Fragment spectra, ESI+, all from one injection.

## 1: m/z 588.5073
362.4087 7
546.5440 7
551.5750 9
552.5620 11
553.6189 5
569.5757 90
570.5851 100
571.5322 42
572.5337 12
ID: Reads as inorganic or metal-containing ion. It comes off at 1202 s.

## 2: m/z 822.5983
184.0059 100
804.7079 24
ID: Best ion formula, uncertain: C47H85NO8P+. It comes off at 1207 s.

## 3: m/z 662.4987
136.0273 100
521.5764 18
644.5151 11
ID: Reads as inorganic or metal-containing ion. A better scan would help confirm this. It comes off at 1188 s.

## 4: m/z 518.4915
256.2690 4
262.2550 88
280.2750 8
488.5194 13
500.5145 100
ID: The ion is C34H64NO2+. A better scan would help confirm this. Some main peaks are unassigned, so the spectrum may be mixed. It comes off at 1217 s.

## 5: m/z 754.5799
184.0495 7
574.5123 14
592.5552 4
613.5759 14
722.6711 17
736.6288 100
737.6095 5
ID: Best ion formula, uncertain: C43H80NO9+. This ion alone may not settle the call. Some main peaks are unassigned, so the spectrum may be mixed. It comes off at 1192 s.

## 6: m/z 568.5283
244.2266 19 C14H30NO2+
306.3148 33 C21H40N+
324.3256 42 C21H42NO+
532.5084 13 C35H66NO2+ loss of 2 H2O
550.5187 100 C35H68NO3+ loss of H2O
ID: A weak lead: Cer 35:1;O3, C35H69NO4, [M+H]+. It comes off at 1189 s.

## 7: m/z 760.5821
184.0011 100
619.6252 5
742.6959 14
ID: Best ion formula, uncertain: C42H83NO8P+. A better scan would help confirm this. It comes off at 1208 s.

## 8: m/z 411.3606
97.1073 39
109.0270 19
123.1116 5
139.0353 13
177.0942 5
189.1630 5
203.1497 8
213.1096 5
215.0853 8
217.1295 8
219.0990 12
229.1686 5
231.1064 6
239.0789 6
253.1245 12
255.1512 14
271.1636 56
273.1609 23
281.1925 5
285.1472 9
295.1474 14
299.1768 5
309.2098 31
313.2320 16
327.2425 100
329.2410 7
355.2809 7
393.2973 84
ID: The ion is C29H47O+. A better scan would help confirm this. Some main peaks are unassigned, so the spectrum may be mixed. It comes off at 1171 s.

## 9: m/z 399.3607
95.0851 2 C7H11+
97.0643 29 C6H9O+
109.0644 32 C7H9O+
109.1007 2 C8H13+
123.0800 4 C8H11O+
123.1164 1 C9H15+
159.1162 1 C12H15+
163.1112 1 C11H15O+
177.1270 1 C12H17O+
201.1635 1 C15H21+
231.1740 1 C16H23O+
241.1947 2 C18H25+
255.2101 3 C19H27+
273.2207 1 C19H29O+
381.3508 14 C28H45+ loss of H2O
399.3611 100 C28H47O+ precursor
ID: [M+H]+ of C28H46O; best candidate, uncertain: campest-4-en-3-one, CC(C)C(C)CCC(C)C1CCC2C3CCC4=CC(=O)CCC4(C)C3CCC12C. Class: Steroids and steroid derivatives. It comes off at 1172 s.
Structure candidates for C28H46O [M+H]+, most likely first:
  campest-4-en-3-one, CC(C)C(C)CCC(C)C1CCC2C3CCC4=CC(=O)CCC4(C)C3CCC12C: 0.68
  CCC(C)CCCC(C)C1CCC2C3CCC4=CC(=O)CCC4(C)C3CCC12C: 0.03
  something else: 0.29

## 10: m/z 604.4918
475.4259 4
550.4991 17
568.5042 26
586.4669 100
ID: The ion is C37H66NO5+. A better scan would help confirm this. Some main peaks are unassigned, so the spectrum may be mixed. It comes off at 1204 s.

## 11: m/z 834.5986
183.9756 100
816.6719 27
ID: Best ion formula, uncertain: C48H85NO8P+. It comes off at 1177 s.

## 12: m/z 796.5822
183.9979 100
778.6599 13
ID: Best ion formula, uncertain: C45H83NO8P+. Some main peaks are unassigned, so the spectrum may be mixed. It comes off at 1179 s.

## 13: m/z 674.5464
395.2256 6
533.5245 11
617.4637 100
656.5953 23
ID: Best ion formula, uncertain: C38H77NO6P+. A better scan would help confirm this. Some main peaks are unassigned, so the spectrum may be mixed. It comes off at 1215 s.

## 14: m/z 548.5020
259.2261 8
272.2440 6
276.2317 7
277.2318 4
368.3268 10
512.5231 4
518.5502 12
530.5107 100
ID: The ion is C35H66NO3+. A better scan would help confirm this. Some main peaks are unassigned, so the spectrum may be mixed. It comes off at 1197 s.

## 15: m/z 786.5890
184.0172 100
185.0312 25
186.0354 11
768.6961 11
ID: Best ion formula, uncertain: C44H83NO8P+. The selected precursor is its M+2 isotope peak. It comes off at 1181 s.

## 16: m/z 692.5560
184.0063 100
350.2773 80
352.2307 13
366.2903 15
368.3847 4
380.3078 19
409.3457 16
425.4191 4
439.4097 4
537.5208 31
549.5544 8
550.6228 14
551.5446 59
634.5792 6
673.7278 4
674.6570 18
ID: Best ion formula, uncertain: C38H79NO7P+. A better scan would help confirm this. It comes off at 1170 s.

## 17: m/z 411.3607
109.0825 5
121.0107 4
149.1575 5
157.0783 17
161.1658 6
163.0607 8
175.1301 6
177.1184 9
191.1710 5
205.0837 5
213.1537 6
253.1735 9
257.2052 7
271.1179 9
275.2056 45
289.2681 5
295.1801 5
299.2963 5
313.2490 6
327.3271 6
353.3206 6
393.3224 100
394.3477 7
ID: Best ion formula, uncertain: C29H47O+. A better scan would help confirm this. Some main peaks are unassigned, so the spectrum may be mixed. It comes off at 1202 s.

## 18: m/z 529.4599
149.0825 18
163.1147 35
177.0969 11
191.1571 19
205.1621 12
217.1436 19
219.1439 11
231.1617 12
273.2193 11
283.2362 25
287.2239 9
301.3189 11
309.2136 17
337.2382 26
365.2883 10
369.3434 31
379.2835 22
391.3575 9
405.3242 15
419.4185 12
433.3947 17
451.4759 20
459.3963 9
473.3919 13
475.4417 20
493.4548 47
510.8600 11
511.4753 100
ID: The ion is C35H61O3+. A better scan would help confirm this. Some main peaks are unassigned, so the spectrum may be mixed. It comes off at 1187 s.

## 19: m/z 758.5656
183.9779 100
589.5154 27 C38H69O4+
740.6168 12
ID: A weak lead: PC 34:2, C42H80NO8P, [M+H]+. A better scan would help confirm this. It comes off at 1196 s.

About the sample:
Source given for the study: soil microbial community
Instrument: LTQ Orbitrap Velos Pro
Study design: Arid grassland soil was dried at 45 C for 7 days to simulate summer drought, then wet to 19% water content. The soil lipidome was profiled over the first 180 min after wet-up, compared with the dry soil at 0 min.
Preparation in this study: Soil extracted with MPLEx (chloroform/methanol/water); lipid layer analysed by reversed-phase LC-MS/MS (CSH C18, 34 min gradient) on an LTQ Orbitrap Velos Pro, positive mode, HCD and CID.
Treatment: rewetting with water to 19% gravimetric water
Material: arid grassland soil
Method: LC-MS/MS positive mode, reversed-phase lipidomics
Time: 90 min after wet-up
Dataset: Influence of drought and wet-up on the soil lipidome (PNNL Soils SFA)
Keywords: soil lipidomics, drought, wet-up
Repository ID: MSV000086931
